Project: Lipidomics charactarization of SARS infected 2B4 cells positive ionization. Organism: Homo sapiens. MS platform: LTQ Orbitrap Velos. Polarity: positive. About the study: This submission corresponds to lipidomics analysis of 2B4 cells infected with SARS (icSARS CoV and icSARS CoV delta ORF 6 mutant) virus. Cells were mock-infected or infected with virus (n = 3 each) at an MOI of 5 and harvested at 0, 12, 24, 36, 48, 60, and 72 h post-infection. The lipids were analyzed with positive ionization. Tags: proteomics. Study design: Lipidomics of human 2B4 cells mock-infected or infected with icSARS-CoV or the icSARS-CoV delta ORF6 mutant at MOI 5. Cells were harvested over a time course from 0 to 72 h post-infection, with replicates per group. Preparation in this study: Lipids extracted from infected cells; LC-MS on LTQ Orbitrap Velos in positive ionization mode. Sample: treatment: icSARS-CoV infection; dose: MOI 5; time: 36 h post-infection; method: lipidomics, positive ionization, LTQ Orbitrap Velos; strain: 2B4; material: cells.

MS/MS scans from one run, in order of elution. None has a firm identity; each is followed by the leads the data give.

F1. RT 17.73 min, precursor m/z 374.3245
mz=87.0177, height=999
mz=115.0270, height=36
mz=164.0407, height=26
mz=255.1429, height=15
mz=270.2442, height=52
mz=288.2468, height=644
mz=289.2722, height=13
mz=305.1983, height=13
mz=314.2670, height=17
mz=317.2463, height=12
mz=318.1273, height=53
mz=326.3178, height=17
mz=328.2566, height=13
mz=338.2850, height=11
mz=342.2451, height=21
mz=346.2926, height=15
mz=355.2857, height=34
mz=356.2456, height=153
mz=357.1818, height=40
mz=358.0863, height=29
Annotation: Tentative composition C21H44NO4+. Some main peaks are unassigned, so the spectrum may be mixed.

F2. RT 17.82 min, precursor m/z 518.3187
mz=269.1982, height=10
mz=270.2271, height=13
mz=288.2696, height=20
mz=330.3102, height=13
mz=336.2253, height=11
mz=373.2922, height=17
mz=374.2227, height=34
mz=375.1899, height=12
mz=377.1864, height=15
mz=426.3402, height=14
mz=429.3583, height=13
mz=430.2860, height=12
mz=444.2790, height=19
mz=447.3242, height=27
mz=448.2893, height=16
mz=459.2863, height=999, annotation=C24H44O6P+
mz=460.5222, height=10
mz=461.2609, height=19
mz=462.2728, height=41
mz=482.3780, height=21
mz=483.3904, height=19
mz=499.3802, height=39
mz=500.3989, height=235
mz=501.3940, height=102
Annotation: Tentatively the lipid LPC 16:0 (C24H50NO7P, [M+Na]+). A better scan would help confirm this. (p = 0.68)

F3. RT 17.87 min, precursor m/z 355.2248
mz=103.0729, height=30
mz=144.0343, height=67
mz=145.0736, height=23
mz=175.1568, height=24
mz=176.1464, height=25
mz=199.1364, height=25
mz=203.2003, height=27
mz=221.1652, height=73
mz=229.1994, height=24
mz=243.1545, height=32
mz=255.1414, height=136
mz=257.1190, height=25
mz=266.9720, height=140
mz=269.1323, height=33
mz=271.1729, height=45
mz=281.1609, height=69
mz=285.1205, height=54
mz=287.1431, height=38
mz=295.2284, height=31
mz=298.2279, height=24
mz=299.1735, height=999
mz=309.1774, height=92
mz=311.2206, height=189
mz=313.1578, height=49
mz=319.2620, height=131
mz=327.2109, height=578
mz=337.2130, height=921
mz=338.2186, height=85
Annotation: Tentative composition C23H31O3+. Some main peaks are unassigned, so the spectrum may be mixed.

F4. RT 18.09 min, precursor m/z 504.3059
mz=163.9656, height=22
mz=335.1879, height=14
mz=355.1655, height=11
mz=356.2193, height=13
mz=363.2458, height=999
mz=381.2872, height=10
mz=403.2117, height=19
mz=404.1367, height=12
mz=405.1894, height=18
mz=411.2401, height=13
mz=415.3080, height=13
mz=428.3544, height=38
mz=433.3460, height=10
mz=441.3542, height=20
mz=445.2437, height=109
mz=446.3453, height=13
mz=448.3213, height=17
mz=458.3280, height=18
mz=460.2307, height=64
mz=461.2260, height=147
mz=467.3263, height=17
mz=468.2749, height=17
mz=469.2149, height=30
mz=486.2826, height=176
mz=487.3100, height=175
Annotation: Composition C25H47NO7P+; not identified further. A better scan would help confirm this.

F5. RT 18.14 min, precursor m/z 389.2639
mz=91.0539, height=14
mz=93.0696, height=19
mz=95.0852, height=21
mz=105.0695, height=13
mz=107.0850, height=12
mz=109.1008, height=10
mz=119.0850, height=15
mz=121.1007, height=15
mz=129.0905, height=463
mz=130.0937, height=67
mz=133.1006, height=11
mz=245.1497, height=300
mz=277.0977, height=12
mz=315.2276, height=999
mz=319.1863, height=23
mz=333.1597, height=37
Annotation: Small ions: 129.0905 C7H13O2+. Formula candidates: C22H38NaO4+, score 0.16. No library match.

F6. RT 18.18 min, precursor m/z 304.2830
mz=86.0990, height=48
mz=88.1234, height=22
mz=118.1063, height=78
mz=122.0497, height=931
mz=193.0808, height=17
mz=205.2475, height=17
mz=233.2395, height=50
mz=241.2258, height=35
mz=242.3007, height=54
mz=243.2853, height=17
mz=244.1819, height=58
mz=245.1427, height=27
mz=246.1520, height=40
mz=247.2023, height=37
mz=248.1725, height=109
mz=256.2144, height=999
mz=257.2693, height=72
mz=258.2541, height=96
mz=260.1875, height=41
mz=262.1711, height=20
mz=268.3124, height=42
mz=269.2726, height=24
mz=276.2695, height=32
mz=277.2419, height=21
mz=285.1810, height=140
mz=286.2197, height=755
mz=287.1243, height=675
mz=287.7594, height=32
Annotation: Composition C17H38NO3+; not identified further. A better scan would help confirm this. Some main peaks are unassigned, so the spectrum may be mixed.

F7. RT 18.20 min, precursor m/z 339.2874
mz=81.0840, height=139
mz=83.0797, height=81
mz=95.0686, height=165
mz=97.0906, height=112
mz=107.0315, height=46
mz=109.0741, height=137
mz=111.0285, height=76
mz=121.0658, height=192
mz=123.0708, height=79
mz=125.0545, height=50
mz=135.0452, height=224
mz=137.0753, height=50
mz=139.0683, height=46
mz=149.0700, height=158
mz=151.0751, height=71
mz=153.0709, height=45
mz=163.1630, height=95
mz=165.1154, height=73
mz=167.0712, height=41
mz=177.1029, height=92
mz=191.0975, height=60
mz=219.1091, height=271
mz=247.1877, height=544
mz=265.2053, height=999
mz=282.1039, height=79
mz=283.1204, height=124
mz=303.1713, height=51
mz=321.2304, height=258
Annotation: Tentative composition C21H39O3+. A better scan would help confirm this. Some main peaks are unassigned, so the spectrum may be mixed.

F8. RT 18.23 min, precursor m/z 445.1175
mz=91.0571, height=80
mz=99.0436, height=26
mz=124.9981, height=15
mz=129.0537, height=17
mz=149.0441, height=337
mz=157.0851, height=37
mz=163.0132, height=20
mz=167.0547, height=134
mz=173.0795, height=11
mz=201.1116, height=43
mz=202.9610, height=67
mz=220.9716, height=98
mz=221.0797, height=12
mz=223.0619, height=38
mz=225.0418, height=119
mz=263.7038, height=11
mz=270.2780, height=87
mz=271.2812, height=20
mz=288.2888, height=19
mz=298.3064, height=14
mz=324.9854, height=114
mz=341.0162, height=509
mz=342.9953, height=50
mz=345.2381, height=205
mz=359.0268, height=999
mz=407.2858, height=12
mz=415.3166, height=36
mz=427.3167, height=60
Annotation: Likely siloxane background ion. (p = 0.95)

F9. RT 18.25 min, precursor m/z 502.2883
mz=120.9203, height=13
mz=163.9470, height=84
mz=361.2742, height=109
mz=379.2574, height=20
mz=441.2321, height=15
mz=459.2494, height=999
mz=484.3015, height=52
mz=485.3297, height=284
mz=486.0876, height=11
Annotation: Tentative composition C23H46NNaO7P+.

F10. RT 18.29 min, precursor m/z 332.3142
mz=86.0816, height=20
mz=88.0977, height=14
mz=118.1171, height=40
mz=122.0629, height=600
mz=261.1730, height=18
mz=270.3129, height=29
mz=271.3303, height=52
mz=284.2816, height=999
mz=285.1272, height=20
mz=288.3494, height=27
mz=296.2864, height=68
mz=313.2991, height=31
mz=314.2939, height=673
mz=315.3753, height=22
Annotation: Tentative composition C19H42NO3+. A better scan would help confirm this. Some main peaks are unassigned, so the spectrum may be mixed.

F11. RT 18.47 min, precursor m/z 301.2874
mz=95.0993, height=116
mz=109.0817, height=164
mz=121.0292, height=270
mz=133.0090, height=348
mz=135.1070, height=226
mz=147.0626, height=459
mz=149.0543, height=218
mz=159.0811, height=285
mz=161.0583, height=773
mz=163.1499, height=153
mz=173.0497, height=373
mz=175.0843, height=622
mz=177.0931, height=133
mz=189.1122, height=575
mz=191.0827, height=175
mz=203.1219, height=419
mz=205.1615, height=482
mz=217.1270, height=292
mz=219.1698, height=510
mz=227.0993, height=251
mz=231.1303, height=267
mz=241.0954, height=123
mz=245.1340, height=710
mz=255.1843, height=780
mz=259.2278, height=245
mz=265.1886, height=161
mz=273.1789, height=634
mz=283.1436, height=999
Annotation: Composition C22H37+; not identified further. A better scan would help confirm this. Some main peaks are unassigned, so the spectrum may be mixed.

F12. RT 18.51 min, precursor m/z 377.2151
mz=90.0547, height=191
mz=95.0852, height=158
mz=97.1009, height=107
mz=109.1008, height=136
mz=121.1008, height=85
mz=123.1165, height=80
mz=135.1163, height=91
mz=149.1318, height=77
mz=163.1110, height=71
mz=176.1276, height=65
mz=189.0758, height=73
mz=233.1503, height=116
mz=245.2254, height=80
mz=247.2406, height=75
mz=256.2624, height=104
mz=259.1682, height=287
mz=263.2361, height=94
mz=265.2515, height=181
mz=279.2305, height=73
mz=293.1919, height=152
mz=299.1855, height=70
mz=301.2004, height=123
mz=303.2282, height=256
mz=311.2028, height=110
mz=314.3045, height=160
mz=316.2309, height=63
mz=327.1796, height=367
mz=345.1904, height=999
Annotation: Losses from the precursor: CH4O to 345.1904. Small ions: 163.1110 C11H15O+, 149.1318 C11H17+, 135.1163 C10H15+, 123.1165 C9H15+, 121.1008 C9H13+, 109.1008 C8H13+, 97.1009 C7H13+, 95.0852 C7H11+, 90.0547 C3H8NO2+. No confident formula. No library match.

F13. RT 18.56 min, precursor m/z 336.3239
mz=95.0852, height=286, annotation=C7H11+
mz=97.1009, height=160, annotation=C7H13+
mz=109.1007, height=279, annotation=C8H13+
mz=111.1164, height=118, annotation=C8H15+
mz=114.0908, height=104, annotation=C6H12NO+
mz=121.1007, height=141, annotation=C9H13+
mz=123.1163, height=168, annotation=C9H15+
mz=128.1064, height=91, annotation=C7H14NO+
mz=133.1006, height=88, annotation=C10H13+
mz=135.1162, height=140, annotation=C10H15+
mz=137.1318, height=119, annotation=C10H17+
mz=142.1220, height=71, annotation=C8H16NO+
mz=147.1161, height=91, annotation=C11H15+
mz=149.1318, height=120, annotation=C11H17+
mz=151.1479, height=71, annotation=C11H19+
mz=156.1373, height=64, annotation=C9H18NO+
mz=161.1318, height=111, annotation=C12H17+
mz=163.1475, height=67, annotation=C12H19+
mz=165.1626, height=56, annotation=C12H21+
mz=175.1475, height=110, annotation=C13H19+
mz=189.1632, height=62
mz=203.1794, height=55
mz=205.1938, height=67, annotation=C15H25+
mz=219.2098, height=63, annotation=C16H27+
mz=221.2252, height=58, annotation=C16H29+
mz=301.2877, height=700, annotation=C22H37+
mz=319.2982, height=999, annotation=C22H39O+
mz=336.3243, height=839, annotation=C22H42NO+ (precursor)
Annotation: Tentatively the lipid FA 22:2 amide (C22H41NO, [M+H]+). (p = 0.81)

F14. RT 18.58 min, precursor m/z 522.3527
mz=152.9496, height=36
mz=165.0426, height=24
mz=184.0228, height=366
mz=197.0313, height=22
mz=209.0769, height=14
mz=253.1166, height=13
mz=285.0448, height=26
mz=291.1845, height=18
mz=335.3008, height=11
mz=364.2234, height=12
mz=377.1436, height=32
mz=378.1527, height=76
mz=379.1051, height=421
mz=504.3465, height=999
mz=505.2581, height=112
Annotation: Composition C26H53NO7P+; not identified further. A better scan would help confirm this.

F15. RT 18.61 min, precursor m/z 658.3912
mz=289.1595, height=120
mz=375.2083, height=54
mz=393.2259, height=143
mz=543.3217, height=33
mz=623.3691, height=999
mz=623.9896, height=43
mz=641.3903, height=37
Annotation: Composition C37H56NO9+; not identified further. A better scan would help confirm this. Some main peaks are unassigned, so the spectrum may be mixed.

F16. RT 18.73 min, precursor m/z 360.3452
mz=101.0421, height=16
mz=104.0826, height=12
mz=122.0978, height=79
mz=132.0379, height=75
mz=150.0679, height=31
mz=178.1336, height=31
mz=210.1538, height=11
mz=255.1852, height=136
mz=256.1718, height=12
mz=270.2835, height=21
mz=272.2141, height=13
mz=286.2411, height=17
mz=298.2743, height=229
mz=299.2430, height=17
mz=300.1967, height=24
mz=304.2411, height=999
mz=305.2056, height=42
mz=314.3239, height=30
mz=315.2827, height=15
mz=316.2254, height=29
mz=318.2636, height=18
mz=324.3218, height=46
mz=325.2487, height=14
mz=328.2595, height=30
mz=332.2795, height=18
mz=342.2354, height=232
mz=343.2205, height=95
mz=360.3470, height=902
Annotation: Tentative composition C21H46NO3+. Some main peaks are unassigned, so the spectrum may be mixed.

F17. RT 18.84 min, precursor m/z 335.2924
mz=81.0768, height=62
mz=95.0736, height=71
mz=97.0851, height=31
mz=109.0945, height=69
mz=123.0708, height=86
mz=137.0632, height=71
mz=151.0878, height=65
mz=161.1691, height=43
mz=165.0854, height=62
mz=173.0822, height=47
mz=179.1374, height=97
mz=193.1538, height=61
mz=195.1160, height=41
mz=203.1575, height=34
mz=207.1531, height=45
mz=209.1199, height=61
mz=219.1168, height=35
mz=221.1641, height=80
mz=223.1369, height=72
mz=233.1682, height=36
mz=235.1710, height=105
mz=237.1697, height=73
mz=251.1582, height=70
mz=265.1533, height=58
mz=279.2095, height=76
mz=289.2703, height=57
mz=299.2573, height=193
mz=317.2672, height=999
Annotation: Composition C22H39O2+; not identified further. A better scan would help confirm this. Some main peaks are unassigned, so the spectrum may be mixed.

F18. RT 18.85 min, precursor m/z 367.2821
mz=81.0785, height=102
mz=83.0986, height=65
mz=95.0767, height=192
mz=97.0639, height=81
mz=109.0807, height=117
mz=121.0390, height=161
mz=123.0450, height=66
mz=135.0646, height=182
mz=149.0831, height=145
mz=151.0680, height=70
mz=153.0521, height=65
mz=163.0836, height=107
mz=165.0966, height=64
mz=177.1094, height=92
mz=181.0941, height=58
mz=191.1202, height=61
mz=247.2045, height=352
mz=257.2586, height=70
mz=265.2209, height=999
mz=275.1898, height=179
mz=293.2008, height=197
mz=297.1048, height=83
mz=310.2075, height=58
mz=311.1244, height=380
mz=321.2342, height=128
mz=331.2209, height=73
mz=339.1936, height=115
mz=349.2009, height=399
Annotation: Tentative composition C22H39O4+. A better scan would help confirm this. Some main peaks are unassigned, so the spectrum may be mixed.

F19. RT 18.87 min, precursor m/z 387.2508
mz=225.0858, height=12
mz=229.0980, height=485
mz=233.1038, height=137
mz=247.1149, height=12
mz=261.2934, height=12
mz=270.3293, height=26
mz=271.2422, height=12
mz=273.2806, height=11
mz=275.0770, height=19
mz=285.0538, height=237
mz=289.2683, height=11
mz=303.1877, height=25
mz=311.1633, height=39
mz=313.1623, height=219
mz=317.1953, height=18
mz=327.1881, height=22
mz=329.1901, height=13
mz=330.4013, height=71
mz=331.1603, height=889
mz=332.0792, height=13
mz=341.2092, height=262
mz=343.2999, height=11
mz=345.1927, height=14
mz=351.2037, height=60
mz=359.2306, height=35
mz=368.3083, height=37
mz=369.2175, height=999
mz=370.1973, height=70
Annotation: Tentative composition C24H35O4+. A better scan would help confirm this. Some main peaks are unassigned, so the spectrum may be mixed.
